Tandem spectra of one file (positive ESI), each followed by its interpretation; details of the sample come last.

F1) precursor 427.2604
> (92.0503 7%) C6H6N+
> (135.0555 22%) C7H7N2O+
> (163.0502 13%) C8H7N2O2+
> (175.0873 4%) C10H11N2O+
> (177.0659 8%) C9H9N2O2+
> (195.0767 24%) C9H11N2O3+
> (221.1165 1%)
> (231.1748 6%) C16H23O+ (C9H12N2O3 lost)
> (233.1902 7%)
> (241.1612 1%)
> (259.1698 8%) C17H23O2+ (C8H12N2O2 lost)
> (291.1940 1%)
> (319.1893 7%)
> (349.2267 7%) C20H31NO4+•
> (367.2372 5%)
> (395.2328 1%)
> (409.2480 8%)
> (427.2597 100%) C25H35N2O4+ precursor
Likely formula C25H34N2O4 ([M+H]+, ion C25H35N2O4+). Elutes at 61.2 min.

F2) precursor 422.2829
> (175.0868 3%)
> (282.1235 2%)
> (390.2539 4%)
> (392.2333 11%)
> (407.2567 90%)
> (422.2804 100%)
Best ion formula, uncertain: C26H36N3O2+. This scan alone may not settle the call. Elutes at 61.2 min.

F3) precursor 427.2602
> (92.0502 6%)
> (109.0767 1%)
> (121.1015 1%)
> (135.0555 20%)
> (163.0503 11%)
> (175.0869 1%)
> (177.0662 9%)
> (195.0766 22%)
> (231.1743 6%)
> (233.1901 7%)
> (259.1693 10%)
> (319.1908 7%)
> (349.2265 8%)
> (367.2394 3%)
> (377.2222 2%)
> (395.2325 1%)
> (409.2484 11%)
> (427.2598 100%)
Best ion formula, uncertain: C25H35N2O4+. This scan alone may not settle the call. Elutes at 61.2 min.

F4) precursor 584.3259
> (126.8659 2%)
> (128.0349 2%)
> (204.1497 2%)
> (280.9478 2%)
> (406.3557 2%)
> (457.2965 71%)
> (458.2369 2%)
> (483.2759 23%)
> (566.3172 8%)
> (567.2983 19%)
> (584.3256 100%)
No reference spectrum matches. Ranked ion formulas (unconfirmed): C28H51NNaO8S+ (score 0.72, explains 91%). If right, neutral C28H51NO8S, [M+Na]+. Assuming C28H51NNaO8S+: fragment formulas: 567.2983 C28H48NaO8S+, 566.3172 C28H49NNaO7S+. Neutral losses: H2O to 566.3172. Elutes at 61.2 min.

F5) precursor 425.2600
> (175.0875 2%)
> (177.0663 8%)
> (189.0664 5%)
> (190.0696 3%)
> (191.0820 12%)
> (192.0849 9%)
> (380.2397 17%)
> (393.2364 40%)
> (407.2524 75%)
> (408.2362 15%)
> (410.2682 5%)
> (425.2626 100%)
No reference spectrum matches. Ranked ion formulas (unconfirmed): C19H42N2O4PS+ (score 0.17, explains 94%). Neutral losses: CH3NO to 380.2397. Elutes at 61.2 min.

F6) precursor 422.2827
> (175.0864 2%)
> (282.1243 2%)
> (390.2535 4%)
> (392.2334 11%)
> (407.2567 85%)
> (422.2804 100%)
Best ion formula, uncertain: C26H36N3O2+. This scan alone may not settle the call. Elutes at 61.2 min.

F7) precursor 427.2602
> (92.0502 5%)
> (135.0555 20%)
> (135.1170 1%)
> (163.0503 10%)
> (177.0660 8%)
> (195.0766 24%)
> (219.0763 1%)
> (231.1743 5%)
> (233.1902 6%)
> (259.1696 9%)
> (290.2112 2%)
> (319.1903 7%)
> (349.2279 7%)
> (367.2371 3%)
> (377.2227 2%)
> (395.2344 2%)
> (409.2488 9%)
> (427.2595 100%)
Best ion formula, uncertain: C25H35N2O4+. This scan alone may not settle the call. Elutes at 61.2 min.

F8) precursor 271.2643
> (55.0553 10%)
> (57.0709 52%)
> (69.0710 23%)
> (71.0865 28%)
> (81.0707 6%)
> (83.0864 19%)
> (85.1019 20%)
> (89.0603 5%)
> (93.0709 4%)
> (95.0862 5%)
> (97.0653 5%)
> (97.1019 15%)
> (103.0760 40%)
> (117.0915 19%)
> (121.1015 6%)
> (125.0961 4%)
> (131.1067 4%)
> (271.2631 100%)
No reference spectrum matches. No formula scored well. By mass alone: 117.0915 C6H13O2+, 103.0760 C5H11O2+, 97.1019 C7H13+, 89.0603 C4H9O2+, 85.1019 C6H13+, 83.0864 C6H11+, 71.0865 C5H11+. Elutes at 61.2 min.

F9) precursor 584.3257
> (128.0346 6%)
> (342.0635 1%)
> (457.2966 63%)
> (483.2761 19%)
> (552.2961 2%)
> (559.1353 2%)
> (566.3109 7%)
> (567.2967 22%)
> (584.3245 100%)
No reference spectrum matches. Ranked ion formulas (unconfirmed): C33H46NO8+ (score 0.41, explains 73%). By mass alone: 128.0346 C5H6NO3+. Elutes at 61.2 min.

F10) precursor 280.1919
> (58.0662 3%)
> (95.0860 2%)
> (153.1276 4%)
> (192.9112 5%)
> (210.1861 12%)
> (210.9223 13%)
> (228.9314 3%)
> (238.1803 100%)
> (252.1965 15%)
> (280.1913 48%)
The ion is C16H26NO3+. Another ion of the same compound would help confirm this. Elutes at 61.2 min.

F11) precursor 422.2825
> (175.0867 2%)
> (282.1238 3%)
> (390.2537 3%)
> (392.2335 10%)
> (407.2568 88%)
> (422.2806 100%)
Best ion formula, uncertain: C26H36N3O2+. This scan alone may not settle the call. Elutes at 61.2 min.

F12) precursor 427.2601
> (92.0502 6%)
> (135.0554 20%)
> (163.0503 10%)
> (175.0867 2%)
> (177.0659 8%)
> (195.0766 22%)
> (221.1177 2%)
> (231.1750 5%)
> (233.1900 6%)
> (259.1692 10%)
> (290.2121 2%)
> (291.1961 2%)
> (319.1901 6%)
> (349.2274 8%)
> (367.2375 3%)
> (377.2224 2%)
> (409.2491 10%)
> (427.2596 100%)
Best ion formula, uncertain: C25H35N2O4+. This scan alone may not settle the call. Elutes at 61.2 min.

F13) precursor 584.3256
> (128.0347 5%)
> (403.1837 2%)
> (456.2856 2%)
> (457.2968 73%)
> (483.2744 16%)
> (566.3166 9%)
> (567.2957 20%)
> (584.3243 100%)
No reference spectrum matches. Ranked ion formulas (unconfirmed): C28H51NNaO8S+ (score 0.69, explains 69%). If right, neutral C28H51NO8S, [M+Na]+. Assuming C28H51NNaO8S+: fragment formulas: 566.3166 C28H49NNaO7S+, 128.0347 C5H6NO3+. Neutral losses: H2O to 566.3166. Elutes at 61.2 min.

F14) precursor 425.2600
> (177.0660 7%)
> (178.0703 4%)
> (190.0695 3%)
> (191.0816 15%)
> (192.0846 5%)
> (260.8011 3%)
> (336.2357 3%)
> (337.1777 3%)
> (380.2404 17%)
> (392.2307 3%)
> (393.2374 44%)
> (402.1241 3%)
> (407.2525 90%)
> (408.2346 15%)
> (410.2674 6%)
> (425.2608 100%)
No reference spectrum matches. No formula scored well. Neutral losses: NH3 to 408.2346, CH3NO to 380.2404. Elutes at 61.2 min.

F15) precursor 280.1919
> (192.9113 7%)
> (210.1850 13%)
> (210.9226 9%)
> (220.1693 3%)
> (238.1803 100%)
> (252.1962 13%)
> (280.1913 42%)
The ion is C16H26NO3+. Another ion of the same compound would help confirm this. Elutes at 61.2 min.

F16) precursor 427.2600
> (92.0502 6%) C6H6N+
> (135.0555 22%) C7H7N2O+
> (163.0502 11%) C8H7N2O2+
> (177.0659 9%) C9H9N2O2+
> (195.0766 25%) C9H11N2O3+
> (221.1172 1%)
> (231.1743 5%)
> (233.1903 6%)
> (259.1692 10%)
> (290.2112 2%)
> (291.1957 1%)
> (319.1903 8%)
> (349.2273 8%) C20H31NO4+•
> (367.2370 4%)
> (377.2203 2%)
> (395.2345 2%) C24H31N2O3+ (CH4O lost)
> (409.2488 11%)
> (427.2595 100%) C25H35N2O4+ precursor
Best ion formula, uncertain: C25H35N2O4+. This scan alone may not settle the call. Elutes at 61.3 min.

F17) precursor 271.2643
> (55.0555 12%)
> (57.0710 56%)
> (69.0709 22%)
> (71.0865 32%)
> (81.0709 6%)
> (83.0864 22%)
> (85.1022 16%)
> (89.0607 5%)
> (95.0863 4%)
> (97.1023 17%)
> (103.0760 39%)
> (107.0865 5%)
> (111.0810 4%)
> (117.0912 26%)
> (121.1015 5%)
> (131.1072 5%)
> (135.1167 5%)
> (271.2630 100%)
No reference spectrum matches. No formula scored well. By mass alone: 131.1072 C7H15O2+, 103.0760 C5H11O2+, 97.1023 C7H13+, 89.0607 C4H9O2+, 85.1022 C6H13+, 83.0864 C6H11+, 71.0865 C5H11+, 69.0709 C5H9+. Elutes at 61.3 min.

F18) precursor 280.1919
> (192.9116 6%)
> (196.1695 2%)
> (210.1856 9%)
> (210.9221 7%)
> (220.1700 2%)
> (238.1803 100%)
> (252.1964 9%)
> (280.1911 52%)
The ion is C16H26NO3+. Another ion of the same compound would help confirm this. Elutes at 61.3 min.

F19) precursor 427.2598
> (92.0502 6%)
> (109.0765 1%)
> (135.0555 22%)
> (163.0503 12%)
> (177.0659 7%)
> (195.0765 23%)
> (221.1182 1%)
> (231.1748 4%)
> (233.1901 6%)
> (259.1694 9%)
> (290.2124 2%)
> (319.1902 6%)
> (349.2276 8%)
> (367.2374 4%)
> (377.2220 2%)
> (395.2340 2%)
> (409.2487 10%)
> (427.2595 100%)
Best ion formula, uncertain: C25H35N2O4+. This scan alone may not settle the call. Elutes at 61.3 min.

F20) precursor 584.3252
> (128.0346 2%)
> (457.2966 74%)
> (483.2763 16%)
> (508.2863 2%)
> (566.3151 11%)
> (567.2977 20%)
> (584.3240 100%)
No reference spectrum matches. Ranked ion formulas (unconfirmed): C28H51NNaO8S+ (score 0.53, explains 93%). If right, neutral C28H51NO8S, [M+Na]+. Assuming C28H51NNaO8S+: peaks explained: 567.2977 C28H48NaO8S+, 566.3151 C28H49NNaO7S+. Neutral losses: H2O to 566.3151. Elutes at 61.3 min.

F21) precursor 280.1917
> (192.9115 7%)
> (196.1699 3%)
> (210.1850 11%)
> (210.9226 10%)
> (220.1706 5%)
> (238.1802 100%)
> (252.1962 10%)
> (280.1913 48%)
The ion is C16H26NO3+. Another ion of the same compound would help confirm this. Elutes at 61.3 min.

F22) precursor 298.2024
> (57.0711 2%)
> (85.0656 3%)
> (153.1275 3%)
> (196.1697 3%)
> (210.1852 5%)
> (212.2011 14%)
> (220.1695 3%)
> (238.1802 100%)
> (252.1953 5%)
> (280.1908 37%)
Best ion formula, uncertain: C16H28NO4+. Another ion of the same compound would help confirm this. Elutes at 61.3 min.

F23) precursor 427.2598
> (92.0502 6%) C6H6N+
> (109.0765 2%) C6H9N2+
> (135.0555 21%) C7H7N2O+
> (163.0504 13%) C8H7N2O2+
> (177.0659 8%) C9H9N2O2+
> (195.0766 23%) C9H11N2O3+
> (221.1167 2%)
> (231.1745 4%)
> (233.1900 6%)
> (259.1693 9%)
> (290.2110 2%)
> (291.1960 1%) C18H27O3+ (C7H8N2O lost)
> (319.1898 6%)
> (349.2275 8%) C20H31NO4+•
> (367.2394 3%) C23H31N2O2+ (C2H4O2 lost)
> (395.2334 1%)
> (409.2486 11%)
> (427.2596 100%) C25H35N2O4+ precursor
Best ion formula, uncertain: C25H35N2O4+. This scan alone may not settle the call. Elutes at 61.3 min.

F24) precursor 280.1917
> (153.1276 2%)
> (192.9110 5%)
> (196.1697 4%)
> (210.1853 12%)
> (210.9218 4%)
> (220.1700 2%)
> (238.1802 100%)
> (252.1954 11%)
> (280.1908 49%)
The ion is C16H26NO3+. Another ion of the same compound would help confirm this. Elutes at 61.3 min.

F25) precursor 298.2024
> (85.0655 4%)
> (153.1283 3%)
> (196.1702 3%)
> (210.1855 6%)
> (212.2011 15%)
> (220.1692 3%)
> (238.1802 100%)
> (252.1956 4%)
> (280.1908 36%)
Best ion formula, uncertain: C16H28NO4+. Another ion of the same compound would help confirm this. Elutes at 61.3 min.

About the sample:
Organism or sample type: Streptomyces coelicolor
Instrument: Diones UltiMate 3000
Preparation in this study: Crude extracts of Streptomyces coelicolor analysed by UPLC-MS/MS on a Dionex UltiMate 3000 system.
Study: Streptomyces data August 2019
MassIVE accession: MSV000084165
